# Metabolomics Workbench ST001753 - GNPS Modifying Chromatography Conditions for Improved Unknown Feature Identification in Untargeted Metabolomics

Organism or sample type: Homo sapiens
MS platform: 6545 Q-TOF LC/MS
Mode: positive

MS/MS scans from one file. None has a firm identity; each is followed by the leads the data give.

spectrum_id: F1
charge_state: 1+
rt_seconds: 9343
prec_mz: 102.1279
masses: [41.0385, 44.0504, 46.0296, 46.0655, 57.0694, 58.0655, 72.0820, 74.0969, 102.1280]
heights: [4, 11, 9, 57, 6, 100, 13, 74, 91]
ann: ["C3H5+ loss of C3H11N", "C2H6N+ loss of C4H10", null, "C2H8N+ loss of C4H8", "C4H9+ loss of C2H7N", "C3H8N+ loss of C3H8", null, "C4H12N+ loss of C2H4", "C6H16N+ precursor"]
-> [M+H]+ of C6H15N, probably Triethylamine, CCN(CC)CC. Estimated probability 0.80.
Ranked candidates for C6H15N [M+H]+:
Triethylamine, CCN(CC)CC: 0.80
something else: 0.20

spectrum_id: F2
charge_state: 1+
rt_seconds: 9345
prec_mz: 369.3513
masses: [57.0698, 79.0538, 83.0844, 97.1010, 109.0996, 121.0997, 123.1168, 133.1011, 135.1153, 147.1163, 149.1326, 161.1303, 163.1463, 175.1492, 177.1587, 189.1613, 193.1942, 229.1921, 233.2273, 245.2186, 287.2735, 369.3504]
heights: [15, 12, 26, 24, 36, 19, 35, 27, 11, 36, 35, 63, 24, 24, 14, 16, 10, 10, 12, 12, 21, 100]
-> Ion formula C27H45+; adduct and structure open.

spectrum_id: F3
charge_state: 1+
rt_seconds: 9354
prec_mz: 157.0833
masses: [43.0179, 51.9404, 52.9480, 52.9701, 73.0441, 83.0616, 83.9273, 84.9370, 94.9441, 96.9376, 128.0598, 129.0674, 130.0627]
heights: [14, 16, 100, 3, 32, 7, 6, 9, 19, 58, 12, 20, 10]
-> Likely inorganic or metal-containing ion. Estimated probability 0.80.

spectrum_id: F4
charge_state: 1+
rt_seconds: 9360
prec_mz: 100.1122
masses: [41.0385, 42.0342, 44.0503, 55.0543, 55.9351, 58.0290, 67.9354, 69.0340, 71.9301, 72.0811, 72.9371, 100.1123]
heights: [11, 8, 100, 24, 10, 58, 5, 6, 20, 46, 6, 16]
ann: ["C3H5+ loss of C3H9N", "C2H4N+ loss of C4H10", "C2H6N+ loss of C4H8", "C4H7+ loss of C2H7N", null, null, null, null, null, "C4H10N+ loss of C2H4", null, "C6H14N+ precursor"]
-> Best ion formula, uncertain: C6H14N+. The call may need more than this one scan. Estimated probability 0.84.
Ranked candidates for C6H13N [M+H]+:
CC1CCCCN1: 0.09
Cyclohexylamine, NC1CCCCC1: 0.05
something else: 0.86

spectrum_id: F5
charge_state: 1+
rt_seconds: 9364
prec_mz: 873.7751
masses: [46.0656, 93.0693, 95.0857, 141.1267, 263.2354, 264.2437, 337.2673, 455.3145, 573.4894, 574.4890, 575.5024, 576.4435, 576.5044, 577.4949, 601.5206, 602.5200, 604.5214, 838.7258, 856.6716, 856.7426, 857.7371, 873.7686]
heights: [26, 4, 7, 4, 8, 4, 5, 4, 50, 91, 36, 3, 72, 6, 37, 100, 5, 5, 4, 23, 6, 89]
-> Small ions: 95.0857 C7H11+, 46.0656 C2H8N+.

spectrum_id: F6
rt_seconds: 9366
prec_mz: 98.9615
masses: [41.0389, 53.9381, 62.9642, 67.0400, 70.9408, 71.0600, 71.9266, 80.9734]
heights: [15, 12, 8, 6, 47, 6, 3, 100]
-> Likely inorganic or metal-containing ion. Estimated probability 0.80.

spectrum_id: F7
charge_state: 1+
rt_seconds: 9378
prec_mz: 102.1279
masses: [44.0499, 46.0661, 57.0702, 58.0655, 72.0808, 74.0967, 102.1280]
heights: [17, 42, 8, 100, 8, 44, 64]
ann: ["C2H6N+ loss of C4H10", null, "C4H9+ loss of C2H7N", "C3H8N+ loss of C3H8", "C4H10N+ loss of C2H6", "C4H12N+ loss of C2H4", "C6H16N+ precursor"]
-> [M+H]+ of C6H15N, probably Triethylamine, CCN(CC)CC. Estimated probability 0.80.
Ranked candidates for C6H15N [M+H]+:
Triethylamine, CCN(CC)CC: 0.80
something else: 0.20

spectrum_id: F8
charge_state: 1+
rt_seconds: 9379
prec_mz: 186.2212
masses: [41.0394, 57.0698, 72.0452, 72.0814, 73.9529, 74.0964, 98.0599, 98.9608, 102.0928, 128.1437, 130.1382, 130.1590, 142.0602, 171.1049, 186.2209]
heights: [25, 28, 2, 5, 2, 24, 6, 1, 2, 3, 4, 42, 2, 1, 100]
ann: ["C3H5+", "C4H9+", null, "C4H10N+", null, "C4H12N+", null, null, null, "C8H18N+ loss of C4H10", null, "C8H20N+ loss of C4H8", null, null, "C12H28N+ precursor"]
-> Best ion formula, uncertain: C12H28N+. The call may need more than this one scan. Estimated probability 0.82.

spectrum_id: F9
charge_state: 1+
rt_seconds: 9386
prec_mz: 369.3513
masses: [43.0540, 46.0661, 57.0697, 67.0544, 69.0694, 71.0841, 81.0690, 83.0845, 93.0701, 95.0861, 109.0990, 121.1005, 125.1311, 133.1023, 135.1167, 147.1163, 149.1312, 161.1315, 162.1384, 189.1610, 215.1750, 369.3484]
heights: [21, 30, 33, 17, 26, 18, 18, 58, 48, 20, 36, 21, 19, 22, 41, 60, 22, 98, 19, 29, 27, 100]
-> Small ions: 161.1315 C12H17+, 147.1163 C11H15+, 135.1167 C10H15+, 121.1005 C9H13+, 95.0861 C7H11+, 93.0701 C7H9+, 83.0845 C6H11+, 81.0690 C6H9+, 69.0694 C5H9+, 67.0544 C5H7+, 57.0697 C4H9+, 43.0540 C3H7+.

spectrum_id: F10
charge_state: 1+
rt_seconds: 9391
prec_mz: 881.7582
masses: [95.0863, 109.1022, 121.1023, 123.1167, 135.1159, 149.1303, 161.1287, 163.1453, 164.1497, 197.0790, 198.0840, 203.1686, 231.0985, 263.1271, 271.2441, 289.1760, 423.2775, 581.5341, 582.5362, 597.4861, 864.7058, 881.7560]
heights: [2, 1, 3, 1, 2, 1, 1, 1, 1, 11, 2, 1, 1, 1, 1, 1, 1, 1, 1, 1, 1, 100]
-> Best ion formula, uncertain: C57H101O6+.

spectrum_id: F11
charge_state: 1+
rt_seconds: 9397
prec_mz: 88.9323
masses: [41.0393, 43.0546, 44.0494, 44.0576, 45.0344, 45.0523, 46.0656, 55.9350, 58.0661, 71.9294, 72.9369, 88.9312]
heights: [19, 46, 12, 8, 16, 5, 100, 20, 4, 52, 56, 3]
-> Likely iron adduct ion: FeHO2+. Estimated probability 0.97.

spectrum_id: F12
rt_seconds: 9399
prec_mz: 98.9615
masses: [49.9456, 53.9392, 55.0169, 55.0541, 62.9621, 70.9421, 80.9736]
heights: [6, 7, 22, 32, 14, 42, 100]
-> Likely inorganic or metal-containing ion. Estimated probability 0.80.

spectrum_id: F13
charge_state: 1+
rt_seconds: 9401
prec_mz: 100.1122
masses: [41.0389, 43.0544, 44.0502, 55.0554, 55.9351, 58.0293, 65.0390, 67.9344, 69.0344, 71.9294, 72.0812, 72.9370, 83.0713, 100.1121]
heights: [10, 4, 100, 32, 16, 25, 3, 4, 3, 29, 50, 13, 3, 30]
ann: ["C3H5+ loss of C3H9N", "C3H7+ loss of C3H7N", "C2H6N+ loss of C4H8", null, null, null, null, null, null, null, "C4H10N+ loss of C2H4", null, null, "C6H14N+ precursor"]
-> Best ion formula, uncertain: C6H14N+. The call may need more than this one scan. Estimated probability 0.84.
Ranked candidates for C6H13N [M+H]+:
CC1CCCCN1: 0.09
Cyclohexylamine, NC1CCCCC1: 0.05
something else: 0.86

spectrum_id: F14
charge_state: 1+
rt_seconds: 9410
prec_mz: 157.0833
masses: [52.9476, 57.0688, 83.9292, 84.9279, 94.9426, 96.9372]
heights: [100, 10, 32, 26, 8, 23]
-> Likely inorganic or metal-containing ion. Estimated probability 0.80.

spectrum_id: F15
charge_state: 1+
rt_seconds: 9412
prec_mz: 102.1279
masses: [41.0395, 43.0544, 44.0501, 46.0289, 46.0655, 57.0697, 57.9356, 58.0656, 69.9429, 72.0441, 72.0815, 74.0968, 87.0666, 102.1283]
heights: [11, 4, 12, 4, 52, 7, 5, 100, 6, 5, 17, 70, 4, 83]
ann: [null, null, "C2H6N+ loss of C4H10", null, "C2H8N+ loss of C4H8", "C4H9+ loss of C2H7N", null, "C3H8N+ loss of C3H8", null, null, "C4H10N+ loss of C2H6", "C4H12N+ loss of C2H4", null, "C6H16N+ precursor"]
-> [M+H]+ of C6H15N, probably Triethylamine, CCN(CC)CC. Likely class: Organonitrogen compounds. Estimated probability 0.80.
Ranked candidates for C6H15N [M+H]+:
Triethylamine, CCN(CC)CC: 0.80
something else: 0.20

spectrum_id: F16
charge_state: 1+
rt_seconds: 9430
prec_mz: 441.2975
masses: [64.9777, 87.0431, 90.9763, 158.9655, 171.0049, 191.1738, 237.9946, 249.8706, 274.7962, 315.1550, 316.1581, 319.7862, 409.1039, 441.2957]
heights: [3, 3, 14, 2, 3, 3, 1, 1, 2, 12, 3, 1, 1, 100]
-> Ion formula C26H42NaO4+; adduct and structure open.

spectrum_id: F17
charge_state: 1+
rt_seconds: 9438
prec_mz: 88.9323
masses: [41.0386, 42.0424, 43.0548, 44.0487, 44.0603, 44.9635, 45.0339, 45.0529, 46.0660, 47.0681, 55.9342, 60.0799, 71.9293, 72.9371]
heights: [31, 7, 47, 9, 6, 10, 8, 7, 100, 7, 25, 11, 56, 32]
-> Likely iron adduct ion: FeHO2+. Estimated probability 0.97.

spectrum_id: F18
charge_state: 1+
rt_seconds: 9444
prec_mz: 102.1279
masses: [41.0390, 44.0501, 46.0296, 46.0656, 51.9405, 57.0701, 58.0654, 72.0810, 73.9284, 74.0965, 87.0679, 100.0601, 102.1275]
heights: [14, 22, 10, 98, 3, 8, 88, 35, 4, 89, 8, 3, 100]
ann: ["C3H5+ loss of C3H11N", "C2H6N+ loss of C4H10", null, "C2H8N+ loss of C4H8", null, "C4H9+ loss of C2H7N", "C3H8N+ loss of C3H8", "C4H10N+ loss of C2H6", null, "C4H12N+ loss of C2H4", null, null, "C6H16N+ precursor"]
-> [M+H]+ of C6H15N, probably Triethylamine, CCN(CC)CC. Likely class: Organonitrogen compounds. Estimated probability 0.80.
Ranked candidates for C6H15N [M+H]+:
Triethylamine, CCN(CC)CC: 0.80
something else: 0.20

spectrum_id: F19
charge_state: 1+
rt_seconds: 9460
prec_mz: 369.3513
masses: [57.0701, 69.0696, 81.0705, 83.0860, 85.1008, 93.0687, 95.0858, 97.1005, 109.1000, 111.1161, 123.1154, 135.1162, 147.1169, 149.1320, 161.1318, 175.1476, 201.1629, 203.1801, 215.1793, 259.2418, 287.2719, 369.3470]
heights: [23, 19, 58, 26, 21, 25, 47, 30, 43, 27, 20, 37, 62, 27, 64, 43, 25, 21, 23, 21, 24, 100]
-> Small ions: 161.1318 C12H17+, 149.1320 C11H17+, 147.1169 C11H15+, 135.1162 C10H15+, 111.1161 C8H15+, 97.1005 C7H13+, 95.0858 C7H11+, 85.1008 C6H13+, 83.0860 C6H11+, 69.0696 C5H9+, 57.0701 C4H9+.

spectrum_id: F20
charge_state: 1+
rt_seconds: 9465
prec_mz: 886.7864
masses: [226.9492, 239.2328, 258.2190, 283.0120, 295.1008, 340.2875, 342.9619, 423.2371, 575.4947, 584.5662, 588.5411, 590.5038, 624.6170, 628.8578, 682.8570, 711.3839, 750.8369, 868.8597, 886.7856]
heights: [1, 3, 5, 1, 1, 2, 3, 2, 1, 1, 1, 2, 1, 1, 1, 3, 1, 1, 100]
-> Best ion formula, uncertain: C56H104NO6+.

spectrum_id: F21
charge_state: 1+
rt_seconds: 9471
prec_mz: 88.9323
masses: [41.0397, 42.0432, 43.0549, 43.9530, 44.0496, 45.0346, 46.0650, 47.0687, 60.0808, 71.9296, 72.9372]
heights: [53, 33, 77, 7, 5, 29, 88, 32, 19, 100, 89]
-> Likely iron adduct ion: FeHO2+. Estimated probability 0.97.

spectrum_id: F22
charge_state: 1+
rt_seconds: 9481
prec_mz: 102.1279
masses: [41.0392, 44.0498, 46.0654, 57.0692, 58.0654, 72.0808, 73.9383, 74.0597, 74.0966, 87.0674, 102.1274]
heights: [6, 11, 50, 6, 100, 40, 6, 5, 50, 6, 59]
ann: ["C3H5+ loss of C3H11N", "C2H6N+ loss of C4H10", "C2H8N+ loss of C4H8", "C4H9+ loss of C2H7N", "C3H8N+ loss of C3H8", "C4H10N+ loss of C2H6", null, null, "C4H12N+ loss of C2H4", null, "C6H16N+ precursor"]
-> [M+H]+ of C6H15N, probably Triethylamine, CCN(CC)CC. Estimated probability 0.80.
Ranked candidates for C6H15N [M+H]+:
Triethylamine, CCN(CC)CC: 0.80
something else: 0.20
